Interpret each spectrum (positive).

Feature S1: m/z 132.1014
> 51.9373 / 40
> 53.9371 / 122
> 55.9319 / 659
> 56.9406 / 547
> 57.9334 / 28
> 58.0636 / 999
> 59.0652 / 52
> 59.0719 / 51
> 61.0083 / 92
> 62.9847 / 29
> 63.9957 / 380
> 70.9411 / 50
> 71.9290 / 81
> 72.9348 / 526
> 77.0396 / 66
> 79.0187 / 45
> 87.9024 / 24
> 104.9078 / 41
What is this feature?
C6H14NO2+; most likely C6H13NO2 as [M+H]+. No structure assigned. Much of the strong signal is not assigned to this ion. RT 0.5 min.

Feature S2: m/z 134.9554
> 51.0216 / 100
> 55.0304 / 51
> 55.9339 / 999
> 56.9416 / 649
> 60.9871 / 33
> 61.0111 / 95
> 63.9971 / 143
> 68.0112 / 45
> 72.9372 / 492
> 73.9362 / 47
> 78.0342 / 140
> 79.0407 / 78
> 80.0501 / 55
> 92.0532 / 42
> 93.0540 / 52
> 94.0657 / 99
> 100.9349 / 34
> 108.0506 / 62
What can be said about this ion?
Likely iron adduct ion: FeC2H7OS+. RT 0.5 min.

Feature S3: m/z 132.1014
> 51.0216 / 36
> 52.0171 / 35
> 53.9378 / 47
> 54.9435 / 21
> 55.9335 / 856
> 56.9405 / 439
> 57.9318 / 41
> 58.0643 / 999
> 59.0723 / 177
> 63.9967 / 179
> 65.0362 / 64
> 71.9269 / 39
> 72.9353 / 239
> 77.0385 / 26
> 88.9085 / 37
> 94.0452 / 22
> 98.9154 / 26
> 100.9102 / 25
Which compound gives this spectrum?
C6H14NO2+; most likely C6H13NO2 as [M+H]+. No structure assigned. Much of the strong signal is not assigned to this ion. RT 0.5 min.

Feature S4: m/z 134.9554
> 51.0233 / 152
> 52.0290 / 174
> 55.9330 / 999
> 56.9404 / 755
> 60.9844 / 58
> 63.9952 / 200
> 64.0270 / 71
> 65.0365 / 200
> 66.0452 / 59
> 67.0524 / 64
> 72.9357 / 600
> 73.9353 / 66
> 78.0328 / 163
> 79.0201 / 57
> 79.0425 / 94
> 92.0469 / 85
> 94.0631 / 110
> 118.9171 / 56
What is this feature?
Likely iron adduct ion: FeC2H7OS+. RT 0.5 min.

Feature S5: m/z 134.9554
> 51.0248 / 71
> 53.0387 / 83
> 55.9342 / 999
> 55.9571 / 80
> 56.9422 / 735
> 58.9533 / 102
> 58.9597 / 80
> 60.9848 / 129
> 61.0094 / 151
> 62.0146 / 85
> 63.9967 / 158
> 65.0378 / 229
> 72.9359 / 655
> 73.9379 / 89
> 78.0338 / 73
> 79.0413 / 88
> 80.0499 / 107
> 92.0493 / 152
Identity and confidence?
Likely iron adduct ion: FeC2H7OS+. RT 0.5 min.

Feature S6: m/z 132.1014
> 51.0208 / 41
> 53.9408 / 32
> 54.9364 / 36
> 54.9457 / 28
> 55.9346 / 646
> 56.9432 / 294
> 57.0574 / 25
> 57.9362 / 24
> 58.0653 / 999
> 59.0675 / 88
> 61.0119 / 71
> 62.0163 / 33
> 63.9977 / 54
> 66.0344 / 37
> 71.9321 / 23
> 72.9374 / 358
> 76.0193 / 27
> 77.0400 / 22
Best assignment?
C6H14NO2+; most likely C6H13NO2 as [M+H]+. No structure assigned. Much of the strong signal is not assigned to this ion. RT 0.5 min.

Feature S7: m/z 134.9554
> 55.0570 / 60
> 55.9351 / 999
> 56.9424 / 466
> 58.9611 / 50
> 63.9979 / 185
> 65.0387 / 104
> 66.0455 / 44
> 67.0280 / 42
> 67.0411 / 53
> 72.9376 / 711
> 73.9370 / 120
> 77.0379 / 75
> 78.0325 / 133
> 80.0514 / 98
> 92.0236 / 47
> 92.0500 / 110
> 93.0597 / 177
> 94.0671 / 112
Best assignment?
Likely iron adduct ion: FeC2H7OS+. RT 0.5 min.

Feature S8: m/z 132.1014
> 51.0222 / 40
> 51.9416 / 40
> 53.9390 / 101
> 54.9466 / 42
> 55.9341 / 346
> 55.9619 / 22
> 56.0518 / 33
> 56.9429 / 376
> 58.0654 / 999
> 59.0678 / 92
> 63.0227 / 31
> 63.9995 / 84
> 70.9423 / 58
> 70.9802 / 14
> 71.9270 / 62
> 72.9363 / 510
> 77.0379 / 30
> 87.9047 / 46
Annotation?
C6H14NO2+; most likely C6H13NO2 as [M+H]+. No structure assigned. Much of the strong signal is not assigned to this ion. RT 0.5 min.

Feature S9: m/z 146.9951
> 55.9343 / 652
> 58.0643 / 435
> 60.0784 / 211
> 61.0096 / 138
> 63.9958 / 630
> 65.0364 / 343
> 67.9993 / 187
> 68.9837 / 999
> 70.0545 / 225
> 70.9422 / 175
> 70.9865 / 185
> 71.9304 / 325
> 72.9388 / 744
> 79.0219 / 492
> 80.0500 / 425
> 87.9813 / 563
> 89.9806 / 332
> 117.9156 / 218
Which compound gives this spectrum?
Reads as inorganic or metal-containing ion. RT 0.5 min.

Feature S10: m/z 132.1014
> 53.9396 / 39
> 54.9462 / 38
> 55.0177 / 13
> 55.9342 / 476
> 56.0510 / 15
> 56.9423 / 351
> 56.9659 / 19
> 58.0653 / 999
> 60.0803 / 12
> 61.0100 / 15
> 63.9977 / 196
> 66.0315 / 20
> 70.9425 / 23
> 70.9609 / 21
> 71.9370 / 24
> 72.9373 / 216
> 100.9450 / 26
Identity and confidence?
C6H14NO2+; most likely C6H13NO2 as [M+H]+. No structure assigned. Much of the strong signal is not assigned to this ion. RT 0.5 min.

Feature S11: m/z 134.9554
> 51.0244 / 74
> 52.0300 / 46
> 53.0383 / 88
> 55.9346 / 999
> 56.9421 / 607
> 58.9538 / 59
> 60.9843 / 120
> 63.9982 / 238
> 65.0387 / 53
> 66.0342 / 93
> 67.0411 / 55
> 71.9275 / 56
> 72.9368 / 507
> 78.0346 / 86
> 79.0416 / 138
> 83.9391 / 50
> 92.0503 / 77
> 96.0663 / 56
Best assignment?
Likely iron adduct ion: FeC2H7OS+. RT 0.5 min.

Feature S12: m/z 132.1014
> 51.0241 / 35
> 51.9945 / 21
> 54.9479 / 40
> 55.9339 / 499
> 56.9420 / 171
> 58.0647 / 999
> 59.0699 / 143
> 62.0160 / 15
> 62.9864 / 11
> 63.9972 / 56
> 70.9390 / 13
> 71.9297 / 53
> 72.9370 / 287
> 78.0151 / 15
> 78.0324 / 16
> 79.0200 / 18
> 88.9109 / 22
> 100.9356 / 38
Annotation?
C6H14NO2+; most likely C6H13NO2 as [M+H]+. No structure assigned. Much of the strong signal is not assigned to this ion. RT 0.6 min.

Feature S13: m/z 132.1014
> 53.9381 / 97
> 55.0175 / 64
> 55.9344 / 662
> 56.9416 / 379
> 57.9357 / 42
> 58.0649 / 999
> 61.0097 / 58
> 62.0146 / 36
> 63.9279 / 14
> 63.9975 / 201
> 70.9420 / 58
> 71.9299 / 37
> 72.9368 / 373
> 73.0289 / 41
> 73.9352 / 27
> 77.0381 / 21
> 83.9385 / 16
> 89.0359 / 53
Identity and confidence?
C6H14NO2+; most likely C6H13NO2 as [M+H]+. No structure assigned. Much of the strong signal is not assigned to this ion. RT 0.6 min.

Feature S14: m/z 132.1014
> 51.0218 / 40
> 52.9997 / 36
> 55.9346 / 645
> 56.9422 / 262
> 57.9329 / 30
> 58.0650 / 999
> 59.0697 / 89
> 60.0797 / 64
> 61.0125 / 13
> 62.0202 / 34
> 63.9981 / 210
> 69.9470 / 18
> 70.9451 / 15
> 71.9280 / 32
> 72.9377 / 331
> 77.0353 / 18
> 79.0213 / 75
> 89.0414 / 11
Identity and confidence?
C6H14NO2+; most likely C6H13NO2 as [M+H]+. No structure assigned. Much of the strong signal is not assigned to this ion. RT 0.6 min.

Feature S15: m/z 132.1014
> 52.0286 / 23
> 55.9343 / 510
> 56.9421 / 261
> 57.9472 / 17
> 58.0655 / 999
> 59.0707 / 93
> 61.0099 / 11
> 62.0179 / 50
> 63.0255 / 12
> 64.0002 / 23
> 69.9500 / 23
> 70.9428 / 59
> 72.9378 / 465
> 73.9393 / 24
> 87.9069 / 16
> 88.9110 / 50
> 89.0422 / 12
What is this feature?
C6H14NO2+; most likely C6H13NO2 as [M+H]+. No structure assigned. Much of the strong signal is not assigned to this ion. RT 0.6 min.

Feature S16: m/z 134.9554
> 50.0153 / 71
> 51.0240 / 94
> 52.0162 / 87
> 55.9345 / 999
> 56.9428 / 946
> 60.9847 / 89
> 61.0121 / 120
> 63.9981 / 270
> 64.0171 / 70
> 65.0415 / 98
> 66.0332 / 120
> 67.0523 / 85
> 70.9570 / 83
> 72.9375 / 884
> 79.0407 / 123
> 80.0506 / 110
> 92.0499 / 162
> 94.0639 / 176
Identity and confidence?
Likely iron adduct ion: FeC2H7OS+. RT 0.6 min.

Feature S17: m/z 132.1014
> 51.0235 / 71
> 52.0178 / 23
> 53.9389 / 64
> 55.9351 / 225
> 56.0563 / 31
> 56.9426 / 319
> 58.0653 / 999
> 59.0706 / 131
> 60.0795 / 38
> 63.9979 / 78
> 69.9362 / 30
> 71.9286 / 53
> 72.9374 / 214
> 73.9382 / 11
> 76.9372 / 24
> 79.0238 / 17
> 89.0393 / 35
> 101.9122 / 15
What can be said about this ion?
C6H14NO2+; most likely C6H13NO2 as [M+H]+. No structure assigned. Class: Carboxylic acids and derivatives. RT 0.6 min.
Peaks: 58.0653 = C3H8N+ loss of C3H6O2 | 51.0235 = C4H3+ loss of C2H11NO2

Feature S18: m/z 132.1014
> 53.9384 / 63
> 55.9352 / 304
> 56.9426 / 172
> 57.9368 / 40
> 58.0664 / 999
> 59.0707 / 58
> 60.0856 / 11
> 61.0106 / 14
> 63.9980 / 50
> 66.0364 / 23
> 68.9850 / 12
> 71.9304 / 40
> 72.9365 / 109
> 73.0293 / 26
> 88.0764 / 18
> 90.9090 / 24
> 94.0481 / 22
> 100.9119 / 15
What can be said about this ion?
C6H14NO2+; most likely C6H13NO2 as [M+H]+. No structure assigned. RT 0.6 min.
Peaks: 58.0664 = C3H8N+ loss of C3H6O2

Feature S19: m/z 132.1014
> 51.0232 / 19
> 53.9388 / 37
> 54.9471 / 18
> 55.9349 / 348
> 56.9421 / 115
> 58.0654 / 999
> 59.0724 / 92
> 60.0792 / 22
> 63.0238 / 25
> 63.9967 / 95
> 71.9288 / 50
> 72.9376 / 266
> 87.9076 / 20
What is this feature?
C6H14NO2+; most likely C6H13NO2 as [M+H]+. No structure assigned. Class: Carboxylic acids and derivatives. RT 0.7 min.
Peaks: 58.0654 = C3H8N+ loss of C3H6O2

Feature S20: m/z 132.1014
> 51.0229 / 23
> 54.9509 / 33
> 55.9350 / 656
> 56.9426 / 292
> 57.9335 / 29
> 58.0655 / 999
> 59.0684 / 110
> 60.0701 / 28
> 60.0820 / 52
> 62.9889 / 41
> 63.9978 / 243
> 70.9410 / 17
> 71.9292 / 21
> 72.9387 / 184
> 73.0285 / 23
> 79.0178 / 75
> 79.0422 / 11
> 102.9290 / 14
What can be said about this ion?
C6H14NO2+; most likely C6H13NO2 as [M+H]+. No structure assigned. Much of the strong signal is not assigned to this ion. RT 0.7 min.

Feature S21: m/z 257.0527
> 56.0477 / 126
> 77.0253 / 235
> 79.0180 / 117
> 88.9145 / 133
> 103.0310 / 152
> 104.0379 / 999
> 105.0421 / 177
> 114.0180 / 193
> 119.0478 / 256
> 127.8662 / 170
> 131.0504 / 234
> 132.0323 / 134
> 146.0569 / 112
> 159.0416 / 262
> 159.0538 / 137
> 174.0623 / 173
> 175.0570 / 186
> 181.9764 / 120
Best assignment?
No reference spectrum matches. No formula scored well. Fragments with one fitting formula: 114.0180 C4H4NO3+, 79.0180 C5H3O+. RT 0.7 min.

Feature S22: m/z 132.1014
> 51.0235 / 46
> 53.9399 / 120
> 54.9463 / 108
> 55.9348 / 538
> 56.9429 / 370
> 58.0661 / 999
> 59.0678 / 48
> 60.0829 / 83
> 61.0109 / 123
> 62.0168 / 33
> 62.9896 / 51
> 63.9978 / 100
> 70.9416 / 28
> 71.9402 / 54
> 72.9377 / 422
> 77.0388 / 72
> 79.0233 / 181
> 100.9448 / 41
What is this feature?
Tentative composition C6H14NO2+. A better scan would help confirm this. Much of the strong signal is not assigned to this ion. RT 0.7 min.

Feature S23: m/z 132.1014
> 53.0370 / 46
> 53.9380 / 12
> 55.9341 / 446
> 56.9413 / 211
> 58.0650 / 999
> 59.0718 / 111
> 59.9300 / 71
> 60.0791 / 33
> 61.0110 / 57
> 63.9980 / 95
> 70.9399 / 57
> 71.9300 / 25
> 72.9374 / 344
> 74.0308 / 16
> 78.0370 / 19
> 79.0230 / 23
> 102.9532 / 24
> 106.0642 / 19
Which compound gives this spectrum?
C6H14NO2+; most likely C6H13NO2 as [M+H]+. No structure assigned. Class: Carboxylic acids and derivatives. RT 0.7 min.
Peaks: 58.0650 = C3H8N+ loss of C3H6O2

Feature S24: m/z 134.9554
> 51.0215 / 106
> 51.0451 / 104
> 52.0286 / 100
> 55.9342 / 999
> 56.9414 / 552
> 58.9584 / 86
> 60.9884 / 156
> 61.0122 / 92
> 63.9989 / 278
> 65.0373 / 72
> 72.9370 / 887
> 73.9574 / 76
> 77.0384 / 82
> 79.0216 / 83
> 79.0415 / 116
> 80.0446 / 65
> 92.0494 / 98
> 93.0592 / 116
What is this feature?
Likely iron adduct ion: FeC2H7OS+. RT 0.7 min.

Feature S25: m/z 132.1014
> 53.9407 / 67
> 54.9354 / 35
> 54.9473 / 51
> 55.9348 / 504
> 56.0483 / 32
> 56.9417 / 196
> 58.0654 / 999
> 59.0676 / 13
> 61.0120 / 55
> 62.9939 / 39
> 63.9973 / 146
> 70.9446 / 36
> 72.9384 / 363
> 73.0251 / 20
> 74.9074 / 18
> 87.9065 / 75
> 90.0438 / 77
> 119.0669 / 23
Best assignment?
C6H14NO2+; most likely C6H13NO2 as [M+H]+. No structure assigned. Much of the strong signal is not assigned to this ion. RT 0.7 min.

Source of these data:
Organism listed for the study: Marine sponges, algae and tunicates
Study design: The study prioritised one sponge extract containing a new alkaloid family.
Method: UPLC-QTOF MS/MS, Agilent 6545
Extract: n-BuOH partition of EtOH extract
Material: marine sponge n-BuOH extract
Dataset: Marine Specimens Lab
Accession: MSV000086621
